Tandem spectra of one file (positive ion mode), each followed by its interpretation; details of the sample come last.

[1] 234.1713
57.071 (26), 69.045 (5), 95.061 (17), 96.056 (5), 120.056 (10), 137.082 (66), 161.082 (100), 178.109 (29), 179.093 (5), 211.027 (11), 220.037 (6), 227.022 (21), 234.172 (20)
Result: Ion C12H20N5+, likely [M+H]+ of C12H19N5; structure open. (p = 0.75). Retention 891 s.
Peaks: 234.172 precursor; 178.109 C8H12N5+ loss of C4H8; 161.082 C8H9N4+ loss of C4H11N; 137.082 C6H9N4+ loss of C6H11N; 120.056 C6H6N3+; 96.056 C4H6N3+; 95.061 C5H7N2+; 69.045 C3H5N2+; 57.071 C4H9+

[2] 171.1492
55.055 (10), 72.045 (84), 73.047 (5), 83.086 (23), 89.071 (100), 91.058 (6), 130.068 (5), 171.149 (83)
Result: Ion C9H19N2O+, likely [M+H]+ of C9H18N2O; structure open. (p = 0.90). Retention 891 s.
Peaks: 171.149 precursor; 89.071 C3H9N2O+ loss of C6H10; 83.086 C6H11+ loss of C3H8N2O; 72.045 C3H6NO+ loss of C6H13N; 55.055 C4H7+
Ranked candidates for C9H18N2O [M+H]+: 3-Cyclohexyl-1,1-dimethylurea, CN(C)C(=O)NC1CCCCC1: 0.14; not listed: 0.86

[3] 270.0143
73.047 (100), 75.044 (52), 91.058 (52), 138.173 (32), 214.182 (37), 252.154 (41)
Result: Likely siloxane background ion. (p = 0.95). Retention 891 s.

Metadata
Source given for the study: environmental samples
Acquired on: Q Exactive HF
Preparation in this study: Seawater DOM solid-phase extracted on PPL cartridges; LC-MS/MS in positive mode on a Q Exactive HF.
Material: seawater dissolved organic matter
Setting: ocean cast 12
Method: LC-MS/MS positive mode, Q Exactive HF
Extract: PPL solid-phase extraction
Project: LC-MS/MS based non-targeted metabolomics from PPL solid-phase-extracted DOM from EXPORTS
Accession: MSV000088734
